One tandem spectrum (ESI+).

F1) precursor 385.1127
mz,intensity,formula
95.0491,100,C6H7O+
193.0850,45,C11H13O3+ (C6H8O7 lost)
111.0439,29,C6H7O2+
209.1160,26,C12H17O3+ (C5H4O7 lost)
207.0624,25,
208.0977,23,
209.0790,21,C11H13O4+ (C6H8O6 lost)
191.0703,19,C11H11O3+ (C6H10O7 lost)
209.0432,17,C10H9O5+ (C7H12O5 lost)
141.0180,16,C6H5O4+
192.1014,15,
194.0882,13,
121.1006,13,C9H13+
211.1308,13,
137.0592,12,C8H9O2+
121.0672,12,
191.1080,12,
149.0956,12,C10H13O+
Call: Tentative composition C17H21O10+. RT 195 s.

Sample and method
Source: Homo sapiens
Instrument: maXis
Study design: Human urine from 10 individuals was aliquoted in biological triplicates and stored under five different conditions. The study compares how storage method affects the urine metabolome.
Material: urine
Treatment: flash freeze
Dataset: Urine Storage Study 5.16.22
MassIVE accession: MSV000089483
